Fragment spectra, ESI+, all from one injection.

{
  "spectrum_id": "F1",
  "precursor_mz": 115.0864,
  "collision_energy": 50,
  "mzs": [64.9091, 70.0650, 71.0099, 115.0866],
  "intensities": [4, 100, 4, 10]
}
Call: Ion C5H11N2O+, likely [M+H]+ of C5H10N2O; structure open. Class: Carboxylic acids and derivatives. Confidence 0.83. tR 18.1 min.
Chance of each structure for C5H10N2O [M+H]+: 0.30 prolinamide, NC(=O)C1CCCN1; 0.03 3-aminopiperidin-2-one, NC1CCCNC1=O; 0.67 none of these
Annotated peaks: 115.0866 C5H11N2O+ precursor; 70.0650 C4H8N+ (loss of CH3NO)

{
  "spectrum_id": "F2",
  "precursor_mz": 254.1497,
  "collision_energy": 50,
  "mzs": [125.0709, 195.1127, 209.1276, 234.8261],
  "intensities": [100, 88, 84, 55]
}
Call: The ion is C12H20N3O3+. Class: Carboxylic acids and derivatives. This scan alone may not settle the call. Confidence 0.90. tR 18.1 min.
Annotated peaks: 209.1276 C11H17N2O2+ (loss of CH3NO); 195.1127 C10H15N2O2+ (loss of C2H5NO); 125.0709 C6H9N2O+ (loss of C6H11NO2)

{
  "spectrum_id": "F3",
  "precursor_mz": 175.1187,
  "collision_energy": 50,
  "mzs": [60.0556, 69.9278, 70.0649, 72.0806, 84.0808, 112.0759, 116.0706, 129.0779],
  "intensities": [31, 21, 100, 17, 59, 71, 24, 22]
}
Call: [M+H]+ of C6H14N4O2, probably Arginine, NC(N)=NCCCC(N)C(=O)O. Class: Carboxylic acids and derivatives. Confidence 0.74. The spectrum may be mixed. tR 18.1 min.
Chance of each structure for C6H14N4O2 [M+H]+: 0.74 Arginine, NC(N)=NCCCC(N)C(=O)O; 0.26 none of these
Annotated peaks: 129.0779 C4H9N4O+ (loss of C2H6O); 116.0706 C5H10NO2+ (piece *CCCC(N)C(=O)O); 84.0808 C5H10N+ (loss of CH5N3O2); 72.0806 C4H10N+ (loss of C2H5N3O2); 70.0649 C4H8N+ (loss of C2H7N3O2)

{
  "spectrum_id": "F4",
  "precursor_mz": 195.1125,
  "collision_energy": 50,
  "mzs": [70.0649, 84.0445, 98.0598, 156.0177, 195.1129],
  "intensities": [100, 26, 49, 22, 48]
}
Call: Ion C10H15N2O2+, likely [M+H]+ of C10H14N2O2; structure open. Confidence 0.80. The spectrum may be mixed. tR 18.1 min.
Chance of each structure for C10H14N2O2 [M+H]+: 0.40 O=C1C2CCCN2C(=O)C2CCCN12; 0.60 none of these
Annotated peaks: 195.1129 C10H15N2O2+ precursor; 98.0598 C5H8NO+ (loss of C5H7NO); 84.0445 C4H6NO+ (loss of C6H9NO); 70.0649 C4H8N+ (loss of C6H7NO2)

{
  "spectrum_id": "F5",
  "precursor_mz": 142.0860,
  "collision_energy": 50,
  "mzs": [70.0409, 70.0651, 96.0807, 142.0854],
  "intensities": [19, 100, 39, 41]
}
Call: Ion C7H12NO2+, likely [M+H]+ of C7H11NO2; structure open. Confidence 0.78. tR 18.1 min.
Annotated peaks: 142.0854 C7H12NO2+ precursor; 96.0807 C6H10N+ (loss of CH2O2); 70.0651 C4H8N+ (loss of C3H4O2)

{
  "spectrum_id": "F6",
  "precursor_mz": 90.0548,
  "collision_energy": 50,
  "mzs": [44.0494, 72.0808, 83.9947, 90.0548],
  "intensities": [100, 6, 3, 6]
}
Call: Ion C3H8NO2+, likely [M+H]+ of C3H7NO2; structure open. Confidence 0.76. tR 18.1 min.
Chance of each structure for C3H7NO2 [M+H]+: 0.34 Alanine, CC(N)C(=O)O; 0.66 none of these
Annotated peaks: 90.0548 C3H8NO2+ precursor; 44.0494 C2H6N+ (loss of CH2O2)

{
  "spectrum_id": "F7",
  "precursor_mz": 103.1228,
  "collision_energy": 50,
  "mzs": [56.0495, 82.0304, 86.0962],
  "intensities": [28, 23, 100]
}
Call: Ion C5H15N2+, likely [M+H]+ of C5H14N2; structure open. Class: Organonitrogen compounds. Confidence 0.83. tR 18.1 min.
Chance of each structure for C5H14N2 [M+H]+: 0.34 Cadaverine, NCCCCCN; 0.05 Dimethylaminopropylamine, CN(C)CCCN; 0.04 N-Isopropylethylenediamine, CC(C)NCCN; 0.57 none of these
Annotated peaks: 86.0962 C5H12N+ (loss of NH3); 56.0495 C3H6N+ (loss of C2H9N)

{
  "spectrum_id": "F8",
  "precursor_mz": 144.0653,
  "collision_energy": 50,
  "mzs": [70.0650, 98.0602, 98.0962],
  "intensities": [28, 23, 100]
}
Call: Ion C6H10NO3+, likely [M+H]+ of C6H9NO3; structure open. Much of the strong signal is not assigned to this ion. The spectrum may be mixed. tR 18.1 min.

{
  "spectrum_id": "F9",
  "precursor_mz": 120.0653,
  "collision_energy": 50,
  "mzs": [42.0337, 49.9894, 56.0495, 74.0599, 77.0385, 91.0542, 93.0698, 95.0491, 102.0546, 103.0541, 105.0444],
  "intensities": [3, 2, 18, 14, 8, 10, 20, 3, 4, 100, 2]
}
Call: The ion is C4H10NO3+. tR 18.1 min.

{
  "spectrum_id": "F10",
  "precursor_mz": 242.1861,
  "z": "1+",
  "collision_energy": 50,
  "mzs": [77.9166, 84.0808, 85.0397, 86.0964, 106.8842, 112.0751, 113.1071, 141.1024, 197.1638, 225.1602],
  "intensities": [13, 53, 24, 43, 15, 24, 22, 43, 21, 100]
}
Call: Ion C12H24N3O2+, likely [M+H]+ of C12H23N3O2; structure open. Confidence 0.74. tR 18.1 min.
Chance of each structure for C12H23N3O2 [M+H]+: 0.34 3-(4-aminobutyl)-6-(2-methylpropyl)piperazine-2,5-dione, CC(C)CC1NC(=O)C(CCCCN)NC1=O; 0.12 3-(4-aminobutyl)-6-[(2S)-butan-2-yl]piperazine-2,5-dione, CCC(C)C1NC(=O)C(CCCCN)NC1=O (in silico); 0.54 none of these
Annotated peaks: 225.1602 C12H21N2O2+ (loss of NH3); 197.1638 C11H21N2O+ (loss of CH3NO); 141.1024 C7H13N2O+ (loss of C5H11NO); 113.1071 C6H13N2+ (loss of C6H11NO2); 112.0751 C6H10NO+ (loss of C6H14N2O); 86.0964 C5H12N+ (loss of C7H12N2O2); 85.0397 C3H5N2O+ (loss of C9H19NO); 84.0808 C5H10N+ (loss of C7H14N2O2)

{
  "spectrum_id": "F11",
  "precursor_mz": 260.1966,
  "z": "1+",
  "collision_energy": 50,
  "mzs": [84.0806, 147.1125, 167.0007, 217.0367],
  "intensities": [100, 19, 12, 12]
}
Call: Ion formula probably C12H26N3O3+. Class: Carboxylic acids and derivatives. Confidence 0.57. tR 18.1 min.
Annotated peaks: 147.1125 C6H15N2O2+ (loss of C6H11NO); 84.0806 C5H10N+ (loss of C7H16N2O3)

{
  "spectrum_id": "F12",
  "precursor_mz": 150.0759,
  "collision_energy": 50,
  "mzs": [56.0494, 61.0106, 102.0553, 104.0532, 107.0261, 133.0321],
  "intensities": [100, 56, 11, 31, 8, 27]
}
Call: Ion C5H12NO4+, likely [M+H]+ of C5H11NO4; structure open. Much of the strong signal is not assigned to this ion. The spectrum may be mixed. tR 18.1 min.

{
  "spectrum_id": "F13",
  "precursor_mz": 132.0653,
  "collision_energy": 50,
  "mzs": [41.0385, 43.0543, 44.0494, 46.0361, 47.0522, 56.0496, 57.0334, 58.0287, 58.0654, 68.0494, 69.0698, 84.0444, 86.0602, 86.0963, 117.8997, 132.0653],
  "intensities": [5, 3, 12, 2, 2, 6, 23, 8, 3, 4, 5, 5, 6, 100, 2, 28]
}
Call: The ion is C5H10NO3+. Much of the strong signal is not assigned to this ion. The spectrum may be mixed. tR 18.1 min.

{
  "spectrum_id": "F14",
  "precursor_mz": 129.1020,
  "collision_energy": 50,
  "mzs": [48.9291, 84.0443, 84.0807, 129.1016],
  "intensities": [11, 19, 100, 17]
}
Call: Ion C6H13N2O+, likely [M+H]+ of C6H12N2O; structure open. Class: Carboxylic acids and derivatives. Confidence 0.83. tR 18.1 min.
Chance of each structure for C6H12N2O [M+H]+: 0.18 NC1CCCCNC1=O; 0.82 none of these
Annotated peaks: 129.1016 C6H13N2O+ precursor; 84.0807 C5H10N+ (loss of CH3NO); 84.0443 C4H6NO+ (loss of C2H7N)

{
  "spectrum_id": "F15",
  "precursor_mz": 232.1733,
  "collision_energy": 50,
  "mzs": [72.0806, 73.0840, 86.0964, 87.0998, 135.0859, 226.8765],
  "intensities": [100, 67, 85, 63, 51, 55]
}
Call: The ion is C11H23N2O3+. What was isolated is the M+1 isotope of that ion. tR 18.1 min.

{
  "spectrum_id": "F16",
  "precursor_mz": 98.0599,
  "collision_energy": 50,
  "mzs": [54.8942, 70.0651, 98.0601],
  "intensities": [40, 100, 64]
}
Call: The ion is C5H8NO+. This scan alone may not settle the call. Confidence 0.98. tR 18.1 min.
Chance of each structure for C5H9NO2 [M+H-H2O]+: 0.11 4-iminopentanoic acid, CC(=N)CCC(=O)O; 0.89 none of these
Annotated peaks: 98.0601 C5H8NO+ precursor; 70.0651 C4H8N+ (loss of CO)

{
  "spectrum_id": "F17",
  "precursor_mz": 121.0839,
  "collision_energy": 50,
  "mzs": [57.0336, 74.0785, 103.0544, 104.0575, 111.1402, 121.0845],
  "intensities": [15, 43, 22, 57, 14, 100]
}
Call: The ion is C8H10N+. What was isolated is the M+1 isotope of that ion. The spectrum may be mixed. tR 18.2 min.

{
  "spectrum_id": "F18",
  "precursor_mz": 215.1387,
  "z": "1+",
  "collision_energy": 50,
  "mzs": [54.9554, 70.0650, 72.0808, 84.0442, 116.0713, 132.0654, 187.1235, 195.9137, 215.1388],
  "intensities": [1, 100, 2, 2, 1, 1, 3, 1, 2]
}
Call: Likely H-Pro-Val-OH, CC(C)C(NC(=O)C1CCCN1)C(=O)O or a close isomer (C10H18N2O3, [M+H]+). Class: Carboxylic acids and derivatives. Confidence 0.78. tR 18.2 min.
Chance of each structure for C10H18N2O3 [M+H]+: 0.78 H-Pro-Val-OH, CC(C)C(NC(=O)C1CCCN1)C(=O)O; 0.22 none of these
Annotated peaks: 215.1388 C10H19N2O3+ precursor; 70.0650 C4H8N+ (loss of C6H11NO3)

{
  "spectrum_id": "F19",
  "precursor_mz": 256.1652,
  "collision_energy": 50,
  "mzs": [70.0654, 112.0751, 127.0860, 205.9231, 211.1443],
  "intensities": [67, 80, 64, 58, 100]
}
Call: Ion C12H22N3O3+, likely [M+H]+ of C12H21N3O3; structure open. Class: Carboxylic acids and derivatives. Confidence 0.72. tR 18.2 min.
Annotated peaks: 211.1443 C11H19N2O2+ (loss of CH3NO); 127.0860 C6H11N2O+ (loss of C6H11NO2); 112.0751 C6H10NO+ (loss of C6H12N2O2); 70.0654 C4H8N+ (loss of C8H14N2O3)

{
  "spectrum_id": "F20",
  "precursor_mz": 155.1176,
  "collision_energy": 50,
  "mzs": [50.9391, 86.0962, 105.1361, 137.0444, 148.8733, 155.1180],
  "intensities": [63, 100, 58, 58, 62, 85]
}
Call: Ion C8H15N2O+, likely [M+H]+ of C8H14N2O; structure open. Much of the strong signal is not assigned to this ion. tR 18.2 min.

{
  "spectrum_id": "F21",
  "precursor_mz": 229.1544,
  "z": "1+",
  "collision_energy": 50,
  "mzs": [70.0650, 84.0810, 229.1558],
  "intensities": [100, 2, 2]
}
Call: Ion C11H21N2O3+, likely [M+H]+ of C11H20N2O3; structure open. Confidence 0.76. tR 18.2 min.
Chance of each structure for C11H20N2O3 [M+H]+: 0.14 Pro-ile, CCC(C)C(NC(=O)C1CCCN1)C(=O)O; 0.86 none of these
Annotated peaks: 229.1558 C11H21N2O3+ precursor; 70.0650 C4H8N+ (loss of C7H13NO3)

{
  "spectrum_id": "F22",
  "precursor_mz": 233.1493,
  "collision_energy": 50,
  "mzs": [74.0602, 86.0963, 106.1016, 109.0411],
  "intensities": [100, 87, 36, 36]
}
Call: Ion C10H21N2O4+, likely [M+H]+ of C10H20N2O4; structure open. Class: Carboxylic acids and derivatives. Confidence 0.80. tR 18.2 min.
Annotated peaks: 86.0963 C5H12N+ (loss of C5H9NO4); 74.0602 C3H8NO+ (loss of C7H13NO3)

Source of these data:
Source: Escherichia coli
Mass spectrometer: Thermo Orbitrap Exploris 240
This injection: time: 2 h; strain: clinical isolate; treatment: untreated growth control; material: culture supernatant; sample source: E coli bacteria medium supernatant; timepoint: 2h
Data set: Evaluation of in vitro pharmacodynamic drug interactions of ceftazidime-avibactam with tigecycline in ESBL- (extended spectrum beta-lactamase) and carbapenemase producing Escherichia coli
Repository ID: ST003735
